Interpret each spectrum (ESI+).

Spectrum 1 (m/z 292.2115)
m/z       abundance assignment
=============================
70.0657   12        C4H8N+
75.9715   6
84.0811   10        C5H10N+
88.0756   52        C4H10NO+
118.0970  7
118.9491  7
132.1022  28        C6H14NO2+ (C8H16O3 lost)
154.0861  31        C8H12NO2+ (C6H18O3 lost)
232.9295  10
292.2116  100       C14H30NO5+ (precursor)
What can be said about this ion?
Ion formula probably C14H30NO5+. This scan alone may not settle the call. Estimated probability 0.79. Eluted at 151 s.

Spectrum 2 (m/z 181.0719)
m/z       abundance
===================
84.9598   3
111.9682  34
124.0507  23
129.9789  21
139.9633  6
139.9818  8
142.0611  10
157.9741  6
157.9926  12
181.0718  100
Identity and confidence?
Ion formula probably C7H9N4O2+. Eluted at 66 s.

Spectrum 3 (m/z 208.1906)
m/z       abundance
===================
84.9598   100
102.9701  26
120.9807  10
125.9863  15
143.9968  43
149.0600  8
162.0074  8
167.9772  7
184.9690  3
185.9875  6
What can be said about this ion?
Ion formula probably C10H26NO3+. The call may need more than this one scan. Much of the strong signal is not assigned to this ion. Eluted at 173 s.

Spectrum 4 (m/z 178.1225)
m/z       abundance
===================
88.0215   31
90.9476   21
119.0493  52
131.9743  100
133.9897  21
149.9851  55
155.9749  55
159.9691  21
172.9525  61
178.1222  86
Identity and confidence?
Ion formula probably C11H16NO+. The call may need more than this one scan. Much of the strong signal is not assigned to this ion. Eluted at 84 s.

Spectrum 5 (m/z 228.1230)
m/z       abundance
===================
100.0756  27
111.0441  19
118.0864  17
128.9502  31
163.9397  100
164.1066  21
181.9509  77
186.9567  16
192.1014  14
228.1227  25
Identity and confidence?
Ion formula probably C11H18NO4+. This ion alone may not settle the call. Eluted at 84 s.

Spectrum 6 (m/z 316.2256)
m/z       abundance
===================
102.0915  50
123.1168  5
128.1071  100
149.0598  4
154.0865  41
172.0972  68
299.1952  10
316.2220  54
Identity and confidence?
Fragments with one fitting formula: 154.0865 C8H12NO2+, 128.1071 C7H14NO+, 123.1168 C9H15+, 102.0915 C5H12NO+. Eluted at 121 s.

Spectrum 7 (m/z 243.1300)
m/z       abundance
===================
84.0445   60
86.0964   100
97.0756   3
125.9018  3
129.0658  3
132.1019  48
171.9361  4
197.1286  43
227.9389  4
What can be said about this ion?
Fragments with one fitting formula: 132.1019 C6H14NO2+, 86.0964 C5H12N+. Possible markers: 86.0964 (leucine or isoleucine immonium). Eluted at 129 s.

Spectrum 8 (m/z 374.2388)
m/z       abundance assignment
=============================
70.0655   17        C4H8N+
87.0442   100       C4H7O2+
113.0594  7         C6H9O2+
131.0702  28        C6H11O3+
133.0863  5         C6H13O3+
154.0863  28        C8H12NO2+
172.0968  9         C8H14NO3+
213.9771  5
219.1223  9
321.0956  6
Annotation?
Ion formula probably C15H36NO9+. This ion alone may not settle the call. Estimated probability 0.53. Eluted at 139 s.

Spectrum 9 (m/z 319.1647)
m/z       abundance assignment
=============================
55.0548   1         C4H7+
101.0596  2         C5H9O2+
102.0914  2         C5H12NO+
154.0863  7         C8H12NO2+ (C9H11NO2 lost)
155.0897  1
204.0891  6         C11H12N2O2+•
219.1130  28        C12H15N2O2+ (C5H8O2 lost)
220.1174  1
304.1402  2
319.1648  100       C17H23N2O4+ (precursor)
Which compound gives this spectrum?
Ion formula probably C17H23N2O4+. The call may need more than this one scan. Estimated probability 0.71. Eluted at 156 s.

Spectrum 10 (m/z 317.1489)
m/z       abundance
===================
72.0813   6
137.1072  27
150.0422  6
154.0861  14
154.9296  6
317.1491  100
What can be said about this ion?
Formula candidates: C17H21N2O4+ 0.71. Top candidate: [M+H]+ of C17H20N2O4. Under C17H21N2O4+: main product ions: 154.0861 C8H12NO2+, 137.1072 C8H13N2+, 72.0813 C4H10N+. Eluted at 172 s.

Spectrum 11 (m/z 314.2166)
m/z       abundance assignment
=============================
59.0496   73        C3H7O+
89.0598   71        C4H9O2+
103.0753  100       C5H11O2+
133.0859  44        C6H13O3+ (C7H19NO4 lost)
147.1015  28        C7H15O3+ (C6H17NO4 lost)
149.0600  23        C9H9O2+ (C4H23NO5 lost)
154.0863  12        C8H12NO2+ (C5H20O5 lost)
177.1123  10
197.1282  3
297.1897  33        C13H29O7+ (NH3 lost)
Identity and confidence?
Likely hexaethylene glycol monomethyl ether, COCCOCCOCCOCCOCCOCCO (C13H28O7, [M+NH4]+). Likely class: Organooxygen compounds. Estimated probability 0.78. Eluted at 144 s.
Chance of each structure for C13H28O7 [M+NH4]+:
- hexaethylene glycol monomethyl ether, COCCOCCOCCOCCOCCOCCO: 0.78
- other: 0.22

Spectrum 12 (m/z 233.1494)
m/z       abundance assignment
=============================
56.0500   7         C3H6N+ (C7H15NO4 lost)
74.0603   100       C3H8NO+ (C7H13NO3 lost)
85.0285   31        C4H5O2+ (C6H16N2O2 lost)
86.0965   21        C5H12N+ (C5H9NO4 lost)
87.0999   3
132.1019  30        C6H14NO2+ (C4H7NO2 lost)
173.0814  6         C8H13O4+ (C2H8N2 lost)
187.1442  16        C9H19N2O2+ (CH2O2 lost)
215.1393  5         C10H19N2O3+ (H2O lost)
233.1503  10        C10H21N2O4+ (precursor)
What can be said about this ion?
Ion C10H21N2O4+, likely [M+H]+ of C10H20N2O4; structure open. Likely class: Carboxylic acids and derivatives. Estimated probability 0.96. Eluted at 35 s.
Chance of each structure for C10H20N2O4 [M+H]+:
- Threonylleucine, CC(C)CC(NC(=O)C(N)C(C)O)C(=O)O: 0.30
- Thr-Ile, CCC(C)C(NC(=O)C(N)C(C)O)C(=O)O: 0.10
- other: 0.60

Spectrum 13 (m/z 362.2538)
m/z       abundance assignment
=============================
58.0657   3         C3H8N+
70.0654   3         C4H8N+
75.0931   2
84.0809   3         C5H10N+
102.0912  4         C5H12NO+
154.0861  15        C8H12NO2+
195.7698  2
197.1278  3
280.1503  2
362.2533  100       C18H36NO6+ (precursor)
Best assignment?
Ion formula probably C18H36NO6+. This ion alone may not settle the call. Estimated probability 0.54. Eluted at 168 s.

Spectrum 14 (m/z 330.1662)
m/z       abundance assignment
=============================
60.0446   6         C2H6NO+
70.0655   8         C4H8N+
86.0965   100       C5H12N+
89.0597   22        C4H9O2+
99.0437   9         C5H7O2+
126.0552  12        C6H8NO2+
132.1018  50        C6H14NO2+ (C8H10N2O4 lost)
154.0868  7         C8H12NO2+ (C6H12N2O4 lost)
190.2425  6
219.1342  6         C9H19N2O4+ (C5H5NO2 lost)
What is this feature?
Ion C14H24N3O6+, likely [M+H]+ of C14H23N3O6; structure open. Likely class: Carboxylic acids and derivatives. Estimated probability 0.73. Eluted at 128 s.
Chance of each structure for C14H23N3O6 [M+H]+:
- CC(C)CC(NC(=O)C(CO)NC(=O)C1CCC(=O)N1)C(=O)O (in silico): 0.07
- CCC(C)C(NC(=O)C(CO)NC(=O)C1CCC(=O)N1)C(=O)O (in silico): 0.07
- other: 0.86

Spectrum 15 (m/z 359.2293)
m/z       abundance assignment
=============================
86.0965   79        C5H12N+
87.0551   6         C3H7N2O+
120.0809  5         C8H10N+
132.1022  5         C6H14NO2+
141.1019  13        C7H13N2O+
154.0863  16        C8H12NO2+
155.1178  24        C8H15N2O+
183.1128  23        C9H15N2O2+ (C7H16N2O3 lost)
200.1393  100       C9H18N3O2+ (C7H13NO3 lost)
228.1345  23        C10H18N3O3+ (C6H13NO2 lost)
What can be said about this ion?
Tentatively Asn-Leu-Ile, CCC(C)C(NC(=O)C(CC(C)C)NC(=O)C(N)CC(N)=O)C(=O)O or a related isomer (C16H30N4O5, [M+H]+). Likely class: Polypeptides. Estimated probability 0.52. Eluted at 161 s.

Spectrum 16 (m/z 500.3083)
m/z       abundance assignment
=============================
70.0654   41        C4H8N+
141.1021  3
154.0861  12        C8H12NO2+
169.0976  4
187.1441  22        C9H19N2O2+
215.1391  100       C10H19N2O3+
286.1754  13        C13H24N3O4+
Annotation?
Ion C23H42N5O7+, likely [M+H]+ of C23H41N5O7; structure open. Estimated probability 0.79. Eluted at 153 s.

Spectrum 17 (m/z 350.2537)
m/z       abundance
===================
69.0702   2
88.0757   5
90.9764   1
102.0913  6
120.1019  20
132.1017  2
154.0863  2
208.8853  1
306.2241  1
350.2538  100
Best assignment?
Formula candidates: C17H36NO6+ 0.84. Under C17H36NO6+: main product ions: 154.0863 C8H12NO2+, 69.0702 C5H9+. Eluted at 177 s.

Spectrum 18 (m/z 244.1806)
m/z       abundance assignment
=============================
81.0701   4         C6H9+ (C9H13N3 lost)
94.0655   16        C6H8N+ (C9H14N2 lost)
106.0651  100       C7H8N+ (C8H14N2 lost)
110.0964  4
120.0807  39        C8H10N+ (C7H12N2 lost)
134.0964  5         C9H12N+ (C6H10N2 lost)
162.0073  13
177.0546  7
177.1380  5         C11H17N2+ (C4H5N lost)
244.1806  20        C15H22N3+ (precursor)
Identity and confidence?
Ion C15H22N3+, likely [M+H]+ of C15H21N3; structure open. Estimated probability 0.84. Eluted at 168 s.
Chance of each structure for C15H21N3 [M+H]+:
- Nc1ccc(CCCCCCn2ccnc2)cc1 (in silico): 0.15
- 4-(1-imidazol-1-ylhexan-2-yl)aniline, CCCCC(Cn1ccnc1)c1ccc(N)cc1: 0.04
- other: 0.81

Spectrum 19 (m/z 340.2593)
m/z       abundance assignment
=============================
96.0809   24        C6H10N+
113.1075  6         C6H13N2+
114.0913  19        C6H12NO+
154.0863  18        C8H12NO2+ (C10H22N2O lost)
209.1647  44        C12H21N2O+ (C6H13NO2 lost)
226.1918  9         C12H24N3O+ (C6H10O2 lost)
227.1757  19        C12H23N2O2+ (C6H11NO lost)
322.2484  100       C18H32N3O2+ (H2O lost)
323.2520  6
340.2596  81        C18H34N3O3+ (precursor)
Which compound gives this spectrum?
Likely O=C1CCCCCNC(=O)CCCCCNC(=O)CCCCCN1 (C18H33N3O3, [M+H]+). Likely class: Lactams. Estimated probability 0.74. Eluted at 147 s.
Chance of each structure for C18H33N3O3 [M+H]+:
- O=C1CCCCCNC(=O)CCCCCNC(=O)CCCCCN1: 0.74
- other: 0.26

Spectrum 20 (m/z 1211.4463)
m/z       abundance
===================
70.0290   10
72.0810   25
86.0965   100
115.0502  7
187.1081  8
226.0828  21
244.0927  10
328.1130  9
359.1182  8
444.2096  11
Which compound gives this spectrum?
Fragments with one fitting formula: 115.0502 C4H7N2O2+, 86.0965 C5H12N+, 72.0810 C4H10N+, 70.0290 C3H4NO+. Possible markers: 86.0965 (leucine or isoleucine immonium). Eluted at 147 s.

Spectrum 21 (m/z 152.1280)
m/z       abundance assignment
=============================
70.9420   7
73.0650   100       C4H9O+ (C2H9NO2 lost)
89.0597   33        C4H9O2+ (C2H9NO lost)
97.0647   5
111.0442  13
111.9684  14
117.0909  6         C6H13O2+ (H2O + NH3 lost)
125.0597  10
129.9788  6
135.1015  20        C6H15O3+ (NH3 lost)
What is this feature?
Tentatively 2-(2-Ethoxyethoxy)ethanol, CCOCCOCCO (C6H14O3, [M+NH4]+). Likely class: Organooxygen compounds. Estimated probability 0.63. Eluted at 41 s.
Chance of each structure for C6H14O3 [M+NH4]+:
- 2-(2-Ethoxyethoxy)ethanol, CCOCCOCCO: 0.63
- other: 0.37

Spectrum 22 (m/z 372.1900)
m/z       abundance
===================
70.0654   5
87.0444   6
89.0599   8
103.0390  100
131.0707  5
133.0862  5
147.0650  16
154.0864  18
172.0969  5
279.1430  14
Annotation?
Fragments with one fitting formula: 172.0969 C8H14NO3+, 154.0864 C8H12NO2+, 103.0390 C4H7O3+, 89.0599 C4H9O2+, 87.0444 C4H7O2+, 70.0654 C4H8N+. Eluted at 135 s.

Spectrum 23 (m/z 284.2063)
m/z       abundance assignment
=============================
73.0650   58        C4H9O+
89.0597   100       C4H9O2+ (C8H21NO4 lost)
117.0909  78        C6H13O2+ (C6H17NO4 lost)
133.0859  42        C6H13O3+ (C6H17NO3 lost)
154.0853  6         C8H12NO2+ (C4H18O4 lost)
161.1172  7
177.1132  4
179.1284  4
189.8195  4
267.1794  42        C12H27O6+ (NH3 lost)
Identity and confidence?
Tentatively 3,6,9,12,15-Pentaoxaheptadecan-1-ol, CCOCCOCCOCCOCCOCCO (C12H26O6, [M+NH4]+). Likely class: Organooxygen compounds. Estimated probability 0.61. Eluted at 151 s.
Chance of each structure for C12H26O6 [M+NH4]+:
- 3,6,9,12,15-Pentaoxaheptadecan-1-ol, CCOCCOCCOCCOCCOCCO: 0.61
- other: 0.39

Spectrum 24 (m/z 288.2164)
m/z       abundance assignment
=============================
70.0653   3         C4H8N+
72.0810   11        C4H10N+
84.9600   2
88.0757   9         C4H10NO+
90.9766   9
114.0913  27        C6H12NO+ (C9H18O3 lost)
132.1018  7         C6H14NO2+ (C9H16O2 lost)
237.9086  2
270.2066  5         C15H28NO3+ (H2O lost)
288.2166  100       C15H30NO4+ (precursor)
What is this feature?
Ion formula probably C15H30NO4+. Estimated probability 0.87. Eluted at 189 s.

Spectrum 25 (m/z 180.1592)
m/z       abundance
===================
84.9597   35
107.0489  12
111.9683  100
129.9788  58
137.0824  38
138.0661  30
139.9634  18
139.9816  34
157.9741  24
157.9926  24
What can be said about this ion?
Likely inorganic or metal-containing ion. This scan alone may not settle the call. Estimated probability 0.78. Eluted at 42 s.

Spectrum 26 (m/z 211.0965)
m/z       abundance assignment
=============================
78.0879   3
79.9076   4
80.9478   7
82.0264   5
85.8907   4
105.0336  58        C7H5O+ (C4H10O3 lost)
149.0597  100       C9H9O2+ (C2H6O2 lost)
166.1226  15
187.9163  5
188.1479  4
Identity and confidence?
Tentatively 2-(2-Hydroxyethoxy)ethyl benzoate, O=C(OCCOCCO)c1ccccc1 (C11H14O4, [M+H]+). This scan alone may not settle the call. Estimated probability 0.64. Eluted at 110 s.
Chance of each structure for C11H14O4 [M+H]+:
- 2-(2-Hydroxyethoxy)ethyl benzoate, O=C(OCCOCCO)c1ccccc1: 0.64
- 2-(methoxymethoxy)ethyl benzoate, COCOCCOC(=O)c1ccccc1: 0.06
- other: 0.30

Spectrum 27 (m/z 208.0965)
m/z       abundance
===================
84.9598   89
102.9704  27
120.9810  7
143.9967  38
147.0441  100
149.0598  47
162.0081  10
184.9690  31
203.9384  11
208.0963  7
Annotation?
Ion formula probably C11H14NO3+. Much of the strong signal is not assigned to this ion. Eluted at 114 s.

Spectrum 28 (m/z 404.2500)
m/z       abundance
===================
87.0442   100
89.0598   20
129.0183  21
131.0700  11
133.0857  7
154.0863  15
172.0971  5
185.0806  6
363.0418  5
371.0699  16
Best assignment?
Fragments with one fitting formula: 172.0971 C8H14NO3+, 154.0863 C8H12NO2+, 133.0857 C6H13O3+, 131.0700 C6H11O3+, 129.0183 C5H5O4+, 89.0598 C4H9O2+, 87.0442 C4H7O2+. Possible markers: 89.0598 (polyethylene glycol unit). Eluted at 135 s.

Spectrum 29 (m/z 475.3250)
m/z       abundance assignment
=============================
70.0653   10        C4H8N+
70.0688   2
87.0441   2         C4H7O2+
140.8177  2
149.1100  2
154.0860  8         C8H12NO2+
475.3257  100       C24H44N4NaO4+ (precursor)
Identity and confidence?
Likely O=C1CCCCCNC(=O)CCCCCNC(=O)CCCCCNC(=O)CCCCCN1 (C24H44N4O4, [M+Na]+). Likely class: Lactams. This ion alone may not settle the call. Estimated probability 0.72. Eluted at 177 s.

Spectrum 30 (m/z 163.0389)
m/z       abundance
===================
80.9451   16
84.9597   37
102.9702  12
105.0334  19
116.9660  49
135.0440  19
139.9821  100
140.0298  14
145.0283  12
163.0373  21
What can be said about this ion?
Ion formula probably C9H7O3+. Much of the strong signal is not assigned to this ion. Eluted at 48 s.

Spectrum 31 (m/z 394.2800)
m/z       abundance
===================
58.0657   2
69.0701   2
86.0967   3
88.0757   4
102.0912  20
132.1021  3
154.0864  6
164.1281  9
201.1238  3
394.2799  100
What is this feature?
Formula candidates: C19H40NO7+ 0.85. Under C19H40NO7+: assigned ions: 164.1281 C7H18NO3+, 154.0864 C8H12NO2+, 69.0701 C5H9+. Eluted at 183 s.

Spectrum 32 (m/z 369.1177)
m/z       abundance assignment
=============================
84.0808   3
135.0438  4
145.0283  24        C9H5O2+
154.0857  18
163.0389  100       C9H7O3+
164.0423  4
172.0960  4
177.0546  53        C10H9O3+ (C7H12O6 lost)
Annotation?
Tentatively 3-O-Feruloylquinic acid, COc1cc(C=CC(=O)OC2CC(O)(C(=O)O)CC(O)C2O)ccc1O (C17H20O9, [M+H]+). Likely class: Organooxygen compounds. Estimated probability 0.66. Eluted at 157 s.
Chance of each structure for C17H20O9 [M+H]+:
- 3-O-Feruloylquinic acid, COc1cc(C=CC(=O)OC2CC(O)(C(=O)O)CC(O)C2O)ccc1O: 0.66
- COc1ccc(C=CC(=O)OC2CC(O)(C(=O)O)CC(O)C2O)cc1O: 0.08
- 4-Feruloylquinic acid, COc1cc(C=CC(=O)OC2C(O)CC(O)(C(=O)O)CC2O)ccc1O: 0.04
- other: 0.22

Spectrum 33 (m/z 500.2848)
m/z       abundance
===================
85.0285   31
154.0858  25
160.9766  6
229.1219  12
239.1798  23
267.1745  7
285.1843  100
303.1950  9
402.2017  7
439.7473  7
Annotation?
The ion is C25H42NO9+. Much of the strong signal is not assigned to this ion. Eluted at 177 s.

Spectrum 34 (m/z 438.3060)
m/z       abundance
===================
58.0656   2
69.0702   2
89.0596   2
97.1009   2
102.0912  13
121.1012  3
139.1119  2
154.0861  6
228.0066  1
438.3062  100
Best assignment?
Formula candidates: C21H44NO8+ 0.88. Under C21H44NO8+: fragments: 154.0861 C8H12NO2+, 139.1119 C9H15O+, 121.1012 C9H13+, 97.1009 C7H13+, 89.0596 C4H9O2+, 69.0702 C5H9+. Eluted at 190 s.

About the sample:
Sample origin: Homo sapiens
Instrument: Q Exactive
Preparation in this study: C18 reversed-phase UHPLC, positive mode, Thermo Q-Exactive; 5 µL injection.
Sample metadata: method: C18 reversed-phase, positive mode, Q Exactive; time: 10:00
Dataset: SEED - - part 1 Jan 2018
